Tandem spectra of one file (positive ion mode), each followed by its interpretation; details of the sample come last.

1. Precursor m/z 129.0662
83.0606 100 C4H7N2+ loss of CH2O2
112.0997 19
129.0661 41 precursor
Result: C5H9N2O2+; most likely C5H8N2O2 as [M+H]+. No structure assigned. Class: Carboxylic acids and derivatives. RT = 8.4 min Collision energy 30.

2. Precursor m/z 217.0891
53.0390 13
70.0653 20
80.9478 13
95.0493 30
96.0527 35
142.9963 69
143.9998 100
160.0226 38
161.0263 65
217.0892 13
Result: Reads as magnesium adduct ion (MgC4H16N3O4Na+). RT = 8.4 min Collision energy 30.

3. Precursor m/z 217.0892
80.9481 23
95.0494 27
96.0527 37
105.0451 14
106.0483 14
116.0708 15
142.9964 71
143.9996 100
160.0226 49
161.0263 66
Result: Precursor loses C4H8 to 161.0263. Small ions: 95.0494 C6H7O+. RT = 8.3 min Collision energy 30.

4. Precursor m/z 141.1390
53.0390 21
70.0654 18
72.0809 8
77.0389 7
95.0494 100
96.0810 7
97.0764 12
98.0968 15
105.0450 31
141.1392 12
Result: C8H17N2+; most likely C8H16N2 as [M+H]+. No structure assigned. Some main peaks are unassigned, so the spectrum may be mixed. The spectrum may be mixed. RT = 8.3 min Collision energy 30.

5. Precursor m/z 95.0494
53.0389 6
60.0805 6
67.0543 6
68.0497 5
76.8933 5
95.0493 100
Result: Best ion formula, uncertain: C6H7O+. RT = 8.4 min Collision energy 30.

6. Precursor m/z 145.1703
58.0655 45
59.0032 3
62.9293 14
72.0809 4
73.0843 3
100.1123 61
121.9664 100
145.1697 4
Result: C8H21N2+; most likely C8H20N2 as [M+H]+. No structure assigned. Some main peaks are unassigned, so the spectrum may be mixed. RT = 8.3 min Collision energy 30.

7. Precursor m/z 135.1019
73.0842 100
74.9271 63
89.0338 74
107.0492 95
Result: Best ion formula, uncertain: C6H15O3+. Some main peaks are unassigned, so the spectrum may be mixed. RT = 8.4 min Collision energy 30.

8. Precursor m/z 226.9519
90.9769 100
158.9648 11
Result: Likely inorganic or metal-containing ion. RT = 8.6 min Collision energy 30.

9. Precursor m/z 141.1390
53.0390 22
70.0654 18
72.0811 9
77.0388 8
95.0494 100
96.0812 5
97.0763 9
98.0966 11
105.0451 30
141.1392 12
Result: C8H17N2+; most likely C8H16N2 as [M+H]+. No structure assigned. Some main peaks are unassigned, so the spectrum may be mixed. The spectrum may be mixed. RT = 8.5 min Collision energy 30.

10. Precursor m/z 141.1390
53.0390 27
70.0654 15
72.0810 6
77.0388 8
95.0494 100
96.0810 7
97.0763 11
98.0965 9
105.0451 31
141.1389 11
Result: C8H17N2+; most likely C8H16N2 as [M+H]+. No structure assigned. Some main peaks are unassigned, so the spectrum may be mixed. The spectrum may be mixed. RT = 8.4 min Collision energy 30.

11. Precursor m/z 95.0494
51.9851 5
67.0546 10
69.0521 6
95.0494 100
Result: Best ion formula, uncertain: C6H7O+. RT = 8.3 min Collision energy 30.

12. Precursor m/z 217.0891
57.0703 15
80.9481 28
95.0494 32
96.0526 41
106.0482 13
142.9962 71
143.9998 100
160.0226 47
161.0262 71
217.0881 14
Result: Precursor loses C4H8 to 161.0262. Small ions: 95.0494 C6H7O+, 57.0703 C4H9+. RT = 8.5 min Collision energy 30.

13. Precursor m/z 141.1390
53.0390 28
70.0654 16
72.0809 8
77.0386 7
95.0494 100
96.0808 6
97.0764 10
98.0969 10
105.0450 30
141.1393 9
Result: C8H17N2+; most likely C8H16N2 as [M+H]+. No structure assigned. Some main peaks are unassigned, so the spectrum may be mixed. The spectrum may be mixed. RT = 8.5 min Collision energy 30.

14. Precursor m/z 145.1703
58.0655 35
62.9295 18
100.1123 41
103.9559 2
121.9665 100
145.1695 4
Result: Best ion formula, uncertain: C8H21N2+. Some main peaks are unassigned, so the spectrum may be mixed. RT = 8.5 min Collision energy 30.

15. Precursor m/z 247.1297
72.0810 31 C4H10N+
84.0445 34 C4H6NO+
86.0966 12 C5H12N+
102.0550 7 C4H8NO2+
118.0866 48 C5H12NO2+
124.0873 35
132.1019 12 C6H14NO2+
183.1132 100 C9H15N2O2+ loss of CH2O2 + H2O
211.1095 5
229.1190 78 C10H17N2O4+ loss of H2O
Result: Tentatively H-glu-val-oh, CC(C)C(NC(=O)C(N)CCC(=O)O)C(=O)O or a related isomer (C10H18N2O5, [M+H]+). Class: Carboxylic acids and derivatives. RT = 8.3 min Collision energy 30.
Chance of each structure for C10H18N2O5 [M+H]+: H-glu-val-oh, CC(C)C(NC(=O)C(N)CCC(=O)O)C(=O)O: 64% | gamma-glutamylvaline, CC(C)C(NC(=O)CCC(N)C(=O)O)C(=O)O: 4% | not listed: 32%

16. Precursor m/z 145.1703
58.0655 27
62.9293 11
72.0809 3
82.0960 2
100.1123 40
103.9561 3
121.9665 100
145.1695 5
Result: Best ion formula, uncertain: C8H21N2+. Some main peaks are unassigned, so the spectrum may be mixed. The spectrum may be mixed. RT = 8.6 min Collision energy 30.

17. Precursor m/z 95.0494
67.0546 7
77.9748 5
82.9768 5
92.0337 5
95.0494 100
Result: Best ion formula, uncertain: C6H7O+. RT = 8.6 min Collision energy 30.

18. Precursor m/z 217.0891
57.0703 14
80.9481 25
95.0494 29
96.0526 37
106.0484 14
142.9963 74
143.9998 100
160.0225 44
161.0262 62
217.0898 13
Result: Precursor loses C4H8 to 161.0262. Small ions: 95.0494 C6H7O+, 57.0703 C4H9+. RT = 8.4 min Collision energy 30.

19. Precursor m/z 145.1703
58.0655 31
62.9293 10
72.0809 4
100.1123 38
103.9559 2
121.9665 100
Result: C8H21N2+; most likely C8H20N2 as [M+H]+. No structure assigned. Some main peaks are unassigned, so the spectrum may be mixed. RT = 8.4 min Collision energy 30.

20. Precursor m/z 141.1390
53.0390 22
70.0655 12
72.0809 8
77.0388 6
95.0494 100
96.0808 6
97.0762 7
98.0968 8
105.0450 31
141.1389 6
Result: C8H17N2+; most likely C8H16N2 as [M+H]+. No structure assigned. Some main peaks are unassigned, so the spectrum may be mixed. The spectrum may be mixed. RT = 8.6 min Collision energy 30.

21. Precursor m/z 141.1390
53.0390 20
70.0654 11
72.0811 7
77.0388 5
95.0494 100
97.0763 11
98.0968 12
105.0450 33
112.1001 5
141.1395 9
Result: C8H17N2+; most likely C8H16N2 as [M+H]+. No structure assigned. Some main peaks are unassigned, so the spectrum may be mixed. The spectrum may be mixed. RT = 8.6 min Collision energy 30.

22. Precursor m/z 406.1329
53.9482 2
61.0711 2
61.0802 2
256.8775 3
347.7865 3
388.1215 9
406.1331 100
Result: Best ion formula, uncertain: C23H21ClN3O2+. RT = 8.4 min Collision energy 30.

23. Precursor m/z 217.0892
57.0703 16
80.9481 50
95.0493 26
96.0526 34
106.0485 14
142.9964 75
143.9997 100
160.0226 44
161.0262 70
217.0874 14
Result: Precursor loses C4H8 to 161.0262. Small ions: 95.0493 C6H7O+, 57.0703 C4H9+. RT = 8.3 min Collision energy 30.

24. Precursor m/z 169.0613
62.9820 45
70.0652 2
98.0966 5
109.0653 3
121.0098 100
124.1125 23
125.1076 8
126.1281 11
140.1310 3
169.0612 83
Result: Unknown. RT = 8.4 min Collision energy 30.

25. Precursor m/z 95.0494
53.0389 6 C4H5+ loss of C2H2O
65.0961 5
95.0493 100 precursor
Result: [M+H]+ of C6H6O; best candidate, uncertain: Phenol, Oc1ccccc1. This scan alone may not settle the call. RT = 8.6 min Collision energy 30.
Chance of each structure for C6H6O [M+H]+: Phenol, Oc1ccccc1: 64% | bicyclo[2.2.0]hex-5-en-2-one, O=C1CC2C=CC12: 3% | not listed: 33%

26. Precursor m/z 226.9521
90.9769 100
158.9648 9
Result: Likely inorganic or metal-containing ion. RT = 8.3 min Collision energy 30.

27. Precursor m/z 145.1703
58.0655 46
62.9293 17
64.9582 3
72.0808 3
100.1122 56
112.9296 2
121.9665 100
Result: C8H21N2+; most likely C8H20N2 as [M+H]+. No structure assigned. Some main peaks are unassigned, so the spectrum may be mixed. RT = 8.3 min Collision energy 30.

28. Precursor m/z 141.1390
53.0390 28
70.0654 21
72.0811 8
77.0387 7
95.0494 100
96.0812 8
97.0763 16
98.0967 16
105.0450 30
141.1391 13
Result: C8H17N2+; most likely C8H16N2 as [M+H]+. No structure assigned. Some main peaks are unassigned, so the spectrum may be mixed. The spectrum may be mixed. RT = 8.3 min Collision energy 30.

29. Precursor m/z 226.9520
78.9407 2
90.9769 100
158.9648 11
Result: Likely inorganic or metal-containing ion. RT = 8.6 min Collision energy 30.

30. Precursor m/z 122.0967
79.0543 1 C6H7+ loss of C2H5N
103.1015 1
107.0730 1 C7H9N+•
122.0968 100 precursor
Result: C8H12N+; most likely C8H11N as [M+H]+. No structure assigned. RT = 8.6 min Collision energy 30.
Chance of each structure for C8H11N [M+H]+: 2,5-Xylidine, Cc1ccc(C)c(N)c1: 17% | 3,5-Xylidine, Cc1cc(C)cc(N)c1: 11% | 3,4-Dimethylaniline, Cc1ccc(N)cc1C: 9% | 2,4-Dimethylaniline, Cc1ccc(N)c(C)c1: 9% | 2,4,6-Trimethylpyridine, Cc1cc(C)nc(C)c1: 7% | not listed: 47%

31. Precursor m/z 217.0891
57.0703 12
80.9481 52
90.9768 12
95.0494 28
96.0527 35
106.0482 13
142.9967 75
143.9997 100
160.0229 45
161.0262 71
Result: Precursor loses C4H8 to 161.0262. Small ions: 95.0494 C6H7O+, 57.0703 C4H9+. RT = 8.6 min Collision energy 30.

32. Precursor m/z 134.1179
72.0809 100 C4H10N+ loss of C2H6O2
89.9698 4
92.9843 4
134.1184 5 precursor
Result: C6H16NO2+; most likely C6H15NO2 as [M+H]+. No structure assigned. RT = 8.6 min Collision energy 30.
Chance of each structure for C6H15NO2 [M+H]+: 2-(2-(Dimethylamino)ethoxy)ethanol, CN(C)CCOCCO: 21% | 2-(3-amino-2-methylpropoxy)ethanol, CC(CN)COCCO: 3% | not listed: 76%

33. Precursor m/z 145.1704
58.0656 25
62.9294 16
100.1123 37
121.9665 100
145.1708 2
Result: Best ion formula, uncertain: C8H21N2+. Some main peaks are unassigned, so the spectrum may be mixed. The spectrum may be mixed. RT = 8.6 min Collision energy 30.

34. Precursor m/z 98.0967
51.0778 7
55.0547 10 C4H7+ loss of C2H5N
70.0654 17 C4H8N+ loss of C2H4
72.9373 10
81.0704 9 C6H9+ loss of NH3
98.0966 100 precursor
Result: C6H12N+; most likely C6H11N as [M+H]+. No structure assigned. RT = 8.6 min Collision energy 30.
Chance of each structure for C6H11N [M+H]+: 2-[(Z)-prop-1-enyl]azetidine, CC=CC1CCN1: 14% | 2-prop-1-en-2-ylazetidine, C=C(C)C1CCN1: 8% | 2,3-dimethyl-1-azabicyclo[2.1.0]pentane, CC1C(C)N2CC12: 6% | 6-methyl-1-azabicyclo[3.1.0]hexane, CC1C2CCCN12: 6% | 1-prop-1-en-2-ylcyclopropan-1-amine, C=C(C)C1(N)CC1: 4% | not listed: 62%

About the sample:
Species: Homo sapiens
MS platform: Thermo Q Exactive Plus Orbitrap
Study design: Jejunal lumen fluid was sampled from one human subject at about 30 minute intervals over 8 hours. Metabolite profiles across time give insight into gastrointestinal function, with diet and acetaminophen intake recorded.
Material: jejunum lumen supernatant
Time: time point 19
Method: HILIC, positive mode
Sample: factor: Time point 19
Data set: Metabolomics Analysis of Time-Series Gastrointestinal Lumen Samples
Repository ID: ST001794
